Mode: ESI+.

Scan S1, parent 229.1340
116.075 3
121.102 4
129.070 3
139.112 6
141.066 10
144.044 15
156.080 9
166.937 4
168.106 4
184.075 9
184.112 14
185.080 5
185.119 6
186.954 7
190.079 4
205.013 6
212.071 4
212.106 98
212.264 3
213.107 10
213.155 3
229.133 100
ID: Best ion formula, uncertain: C14H17N2O+. Elutes at 259 s.
Peak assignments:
229.133: C14H17N2O+ (precursor)
212.106: C14H14NO+
184.112: C13H14N+
184.075: C12H10NO+
156.080: C11H10N+
144.044: C9H6NO+

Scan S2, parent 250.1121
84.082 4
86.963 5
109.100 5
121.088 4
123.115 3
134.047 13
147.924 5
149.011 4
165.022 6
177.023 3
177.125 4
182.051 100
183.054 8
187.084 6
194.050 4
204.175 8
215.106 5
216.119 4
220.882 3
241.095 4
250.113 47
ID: Best ion formula, uncertain: C11H16N5S+. This scan alone may not settle the call. Elutes at 253 s.

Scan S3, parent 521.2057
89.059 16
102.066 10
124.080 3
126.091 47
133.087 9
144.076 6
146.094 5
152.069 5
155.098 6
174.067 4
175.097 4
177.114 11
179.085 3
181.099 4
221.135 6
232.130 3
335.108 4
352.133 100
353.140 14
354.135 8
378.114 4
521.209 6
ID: Best ion formula, uncertain: C24H33N4O7S+. Elutes at 262 s.
Structure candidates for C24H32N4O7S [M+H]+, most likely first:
CCC1=C(C)CN(C(=O)NCCc2ccc(S(=O)(=O)NC(=O)NC3CCC(C(=O)O)CC3)cc2)C1=O (0.35)
CCC1=C(C)CN(C(=O)NCCc2ccccc2S(=O)(=O)NC(=O)NC2CCC(C(=O)O)CC2)C1=O (in silico) (0.03)
not listed (0.62)
Peak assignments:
521.209: C24H33N4O7S+ (precursor)
353.140: C18H25O5S+
335.108: C21H19O2S+
221.135: C14H21S+
144.076: C5H10N3O2+
126.091: C7H12NO+
102.066: C3H8N3O+

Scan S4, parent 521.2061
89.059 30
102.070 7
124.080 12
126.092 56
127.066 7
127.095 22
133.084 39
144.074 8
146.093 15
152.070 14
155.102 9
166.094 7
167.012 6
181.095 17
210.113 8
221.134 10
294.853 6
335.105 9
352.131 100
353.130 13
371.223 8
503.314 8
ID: Best ion formula, uncertain: C24H33N4O7S+. Elutes at 261 s.
Structure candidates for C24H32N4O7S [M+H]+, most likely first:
CCC1=C(C)CN(C(=O)NCCc2ccc(S(=O)(=O)NC(=O)NC3CCC(C(=O)O)CC3)cc2)C1=O (0.35)
CCC1=C(C)CN(C(=O)NCCc2ccccc2S(=O)(=O)NC(=O)NC2CCC(C(=O)O)CC2)C1=O (in silico) (0.03)
not listed (0.62)
Peak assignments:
353.130: C20H21N2O2S+
352.131: C16H22N3O4S+
335.105: C16H19N2O4S+
210.113: C11H16NO3+
152.070: C8H10NO2+
126.092: C7H12NO+

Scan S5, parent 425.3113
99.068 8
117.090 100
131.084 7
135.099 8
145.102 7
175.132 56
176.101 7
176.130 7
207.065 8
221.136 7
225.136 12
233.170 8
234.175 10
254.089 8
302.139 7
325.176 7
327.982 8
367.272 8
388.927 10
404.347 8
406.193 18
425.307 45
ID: [M+H]+ of C21H44O8, probably PPG (7), CC(O)COC(C)COC(C)COC(C)COC(C)COC(C)COC(C)CO. Likely class: Organooxygen compounds. Elutes at 255 s.
Structure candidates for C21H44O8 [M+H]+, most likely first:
PPG (7), CC(O)COC(C)COC(C)COC(C)COC(C)COC(C)COC(C)CO (0.83)
not listed (0.17)
Peak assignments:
425.307: C21H45O8+ (precursor)
175.132: C9H19O3+
145.102: C11H13+
131.084: C10H11+
117.090: C6H13O2+

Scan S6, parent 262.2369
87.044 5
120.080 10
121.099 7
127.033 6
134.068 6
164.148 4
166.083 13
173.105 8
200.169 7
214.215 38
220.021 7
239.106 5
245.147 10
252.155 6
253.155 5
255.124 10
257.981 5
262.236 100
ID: The ion is C14H32NO3+. This scan alone may not settle the call. Elutes at 266 s.

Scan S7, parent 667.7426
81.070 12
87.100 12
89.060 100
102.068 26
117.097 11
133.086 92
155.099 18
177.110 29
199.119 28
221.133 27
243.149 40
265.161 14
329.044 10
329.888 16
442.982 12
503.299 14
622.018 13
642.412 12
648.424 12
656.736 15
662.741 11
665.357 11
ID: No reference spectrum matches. Formula: undetermined. Low-mass fragments fit 133.086 C6H13O3+, 81.070 C6H9+. Possible markers: 133.086 (polyethylene glycol unit). Elutes at 252 s.

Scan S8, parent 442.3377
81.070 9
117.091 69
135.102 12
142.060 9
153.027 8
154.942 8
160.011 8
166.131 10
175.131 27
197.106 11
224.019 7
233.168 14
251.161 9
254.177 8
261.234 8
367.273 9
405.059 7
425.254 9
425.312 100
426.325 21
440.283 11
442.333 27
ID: Best ion formula, uncertain: C21H48NO8+. Elutes at 254 s.

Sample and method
Organism: Homo sapiens
MS platform: maXis
Study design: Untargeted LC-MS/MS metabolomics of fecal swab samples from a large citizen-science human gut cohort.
Material: feces
Extract: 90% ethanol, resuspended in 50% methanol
Data set: AmericanGut3K dataset
